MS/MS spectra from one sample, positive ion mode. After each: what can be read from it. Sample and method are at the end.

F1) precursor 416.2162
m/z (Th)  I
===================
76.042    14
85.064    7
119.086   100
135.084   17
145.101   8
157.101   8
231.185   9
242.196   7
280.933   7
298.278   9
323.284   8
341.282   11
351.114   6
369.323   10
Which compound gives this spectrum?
Tentative composition C24H31O6+. What was isolated is the M+1 isotope of that ion. RT 4.0 min.

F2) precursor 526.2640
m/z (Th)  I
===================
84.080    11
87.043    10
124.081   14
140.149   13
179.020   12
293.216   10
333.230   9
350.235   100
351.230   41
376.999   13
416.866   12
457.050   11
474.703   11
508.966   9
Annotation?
Precursor loses C6H8O6 to 350.235. By mass alone: 87.043 C4H7O2+, 84.080 C5H10N+. Candidate ion formulas, none certain: C26H40NO10+, score 0.10. RT 3.1 min.

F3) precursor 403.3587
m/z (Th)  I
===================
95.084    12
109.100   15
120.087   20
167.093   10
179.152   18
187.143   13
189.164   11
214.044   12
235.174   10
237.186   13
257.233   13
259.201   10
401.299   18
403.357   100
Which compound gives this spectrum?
Tentative composition C27H47O2+. May be an in-source fragment. RT 5.4 min.

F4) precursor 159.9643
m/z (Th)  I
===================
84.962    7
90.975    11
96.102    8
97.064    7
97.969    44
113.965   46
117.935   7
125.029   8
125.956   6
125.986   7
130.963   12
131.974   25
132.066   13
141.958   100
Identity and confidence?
Reads as inorganic or metal-containing ion. RT 1.6 min.

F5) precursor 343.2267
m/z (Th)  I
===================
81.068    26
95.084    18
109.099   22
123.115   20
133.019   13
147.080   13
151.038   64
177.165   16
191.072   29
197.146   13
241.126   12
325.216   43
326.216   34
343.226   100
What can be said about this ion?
Tentative composition C22H31O3+. RT 4.4 min.
Candidates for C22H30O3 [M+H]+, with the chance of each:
4% CC(C)=CCCC(C)=CCCC(C)=CCc1cc(C(=O)O)ccc1O
4% COc1ccc2c(c1)OC(C)(CCC=C(C)CCC=C(C)C)CC2=O
3% C=CCC=CCC=CCCCCCCCc1cccc(O)c1C(=O)O
89% something else
Peaks:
81.068: C6H9+
123.115: C9H15+
147.080: C10H11O+
151.038: C8H7O3+
177.165: C13H21+
191.072: C11H11O3+
241.126: C16H17O2+
325.216: C22H29O2+ (loss of H2O)
343.226: C22H31O3+ precursor

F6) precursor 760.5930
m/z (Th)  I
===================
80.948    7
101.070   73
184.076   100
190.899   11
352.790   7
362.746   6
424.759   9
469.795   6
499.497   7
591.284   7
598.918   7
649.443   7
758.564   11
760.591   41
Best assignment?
Ion C42H83NO8P+, likely [M+H]+ of C42H82NO8P; structure open. Class: Glycerophospholipids. A better scan would help confirm this. RT 6.3 min.

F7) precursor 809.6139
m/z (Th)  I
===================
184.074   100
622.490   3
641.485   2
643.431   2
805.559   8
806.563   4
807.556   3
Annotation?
Tentative composition C46H86N2O7P+. This ion alone may not settle the call. RT 6.0 min.

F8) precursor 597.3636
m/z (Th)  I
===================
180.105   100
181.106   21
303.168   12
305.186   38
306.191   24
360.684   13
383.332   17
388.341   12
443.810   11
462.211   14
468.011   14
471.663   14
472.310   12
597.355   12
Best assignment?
Tentative composition C33H49N4O6+. RT 3.8 min.

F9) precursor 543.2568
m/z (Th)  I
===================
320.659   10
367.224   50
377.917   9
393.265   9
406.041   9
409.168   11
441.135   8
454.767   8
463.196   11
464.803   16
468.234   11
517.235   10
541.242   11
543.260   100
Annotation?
Tentative composition C28H40NaO9+. RT 4.5 min.

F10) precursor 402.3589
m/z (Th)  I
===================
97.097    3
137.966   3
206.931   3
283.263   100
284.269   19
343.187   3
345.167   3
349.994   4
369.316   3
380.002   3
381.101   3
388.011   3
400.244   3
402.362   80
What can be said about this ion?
Tentative composition C23H48NO4+. A better scan would help confirm this. RT 4.5 min.
Candidates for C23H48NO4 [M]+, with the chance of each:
21% 2-hexadecanoyloxyethyl-bis(2-hydroxyethyl)-methylazanium, CCCCCCCCCCCCCCCC(=O)OCC[N+](C)(CCO)CCO
79% something else
Peaks:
283.263: C18H35O2+
402.362: C23H48NO4+ precursor

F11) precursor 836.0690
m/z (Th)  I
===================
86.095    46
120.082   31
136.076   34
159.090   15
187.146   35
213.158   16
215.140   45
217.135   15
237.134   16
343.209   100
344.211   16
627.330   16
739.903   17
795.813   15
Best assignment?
By mass alone: 86.095 C5H12N+. Possible markers: 86.095 (leucine or isoleucine immonium). RT 3.3 min.

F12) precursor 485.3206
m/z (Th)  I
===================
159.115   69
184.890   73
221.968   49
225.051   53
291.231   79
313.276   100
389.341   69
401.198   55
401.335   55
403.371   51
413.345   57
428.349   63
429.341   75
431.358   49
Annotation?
Tentative composition C28H46NaO5+. This ion alone may not settle the call. RT 4.9 min.

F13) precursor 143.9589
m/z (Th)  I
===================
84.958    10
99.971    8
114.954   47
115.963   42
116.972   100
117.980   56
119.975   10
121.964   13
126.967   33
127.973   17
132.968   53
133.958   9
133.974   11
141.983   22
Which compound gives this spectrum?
Reads as inorganic or metal-containing ion. RT 7.5 min.

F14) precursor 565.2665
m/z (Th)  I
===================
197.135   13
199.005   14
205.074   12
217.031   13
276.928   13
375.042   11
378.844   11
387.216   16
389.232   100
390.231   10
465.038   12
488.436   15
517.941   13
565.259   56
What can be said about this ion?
Tentative composition C27H42NaO11+. This ion alone may not settle the call. RT 2.9 min.
Peaks:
197.135: C15H17+
565.259: C27H42NaO11+ precursor

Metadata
Organism or sample type: Homo sapiens
Acquired on: maXis
Preparation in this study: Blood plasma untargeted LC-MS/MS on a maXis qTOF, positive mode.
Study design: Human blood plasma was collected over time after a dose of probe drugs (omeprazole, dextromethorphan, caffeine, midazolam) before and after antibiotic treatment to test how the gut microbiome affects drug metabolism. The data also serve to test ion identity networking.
Clinical group: before antibiotics
Time: 240 min after dosing
Treatment: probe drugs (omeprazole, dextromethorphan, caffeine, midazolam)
Material: blood plasma
Method: LC-MS/MS positive mode maXis
Project: INN - Drug Metabolism Blood
